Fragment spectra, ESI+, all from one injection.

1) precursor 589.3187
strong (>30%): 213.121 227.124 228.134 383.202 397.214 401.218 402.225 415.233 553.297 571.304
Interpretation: The ion is C29H49O12+. This scan alone may not settle the call. Much of the strong signal is not assigned to this ion. RT 309 s.

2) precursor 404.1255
strong (>30%): 267.117 344.104 [C19H19ClNO3+ (C2H4O2 lost)] 372.102 [C20H19ClNO4+ (CH4O lost)] 373.094
medium (5-30%): 119.048 [C8H7O+] 201.048 [C13H10Cl+] 231.130 330.078 345.092 374.113 [C20H21ClNO4+ (CH2O lost)]
Interpretation: Best ion formula, uncertain: C21H23ClNO5+. RT 310 s.

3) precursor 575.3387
strong (>30%): 171.097 227.126 [C12H19O4+] 228.135 369.225 [C20H33O6+] 387.235 [C20H35O7+] 415.235 [C21H35O8+] 557.339
medium (5-30%): 241.060 388.241 416.226
Interpretation: Best ion formula, uncertain: C29H51O11+. RT 315 s.

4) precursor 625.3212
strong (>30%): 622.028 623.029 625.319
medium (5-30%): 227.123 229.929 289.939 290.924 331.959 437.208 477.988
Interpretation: Best ion formula, uncertain: C30H50NaO12+. This scan alone may not settle the call. Much of the strong signal is not assigned to this ion. RT 318 s.

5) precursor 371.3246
strong (>30%): 268.262 [C17H34NO+]
medium (5-30%): 269.265 371.325 [precursor]
weak (<5%): 270.276
Interpretation: Best ion formula, uncertain: C21H43N2O3+. RT 319 s.

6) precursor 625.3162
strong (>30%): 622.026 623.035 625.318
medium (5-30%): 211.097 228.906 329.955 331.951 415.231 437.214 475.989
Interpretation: Best ion formula, uncertain: C30H50NaO12+. This scan alone may not settle the call. Much of the strong signal is not assigned to this ion. RT 319 s.

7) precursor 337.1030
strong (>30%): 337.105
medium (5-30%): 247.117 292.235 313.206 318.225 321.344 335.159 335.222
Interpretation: Best ion formula, uncertain: C18H18NaO5+. Another ion of the same compound would help confirm this. RT 327 s.

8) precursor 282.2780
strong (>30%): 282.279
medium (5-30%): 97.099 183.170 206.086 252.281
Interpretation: The ion is C18H36NO+. RT 329 s.

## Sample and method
Sample origin: Homo sapiens
Mass spectrometer: maXis
Preparation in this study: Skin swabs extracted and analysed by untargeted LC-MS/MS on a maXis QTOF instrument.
Clinical group: psoriasis
Material: skin swab
Dataset: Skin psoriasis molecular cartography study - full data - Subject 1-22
Tags: Skin, Psoriasis
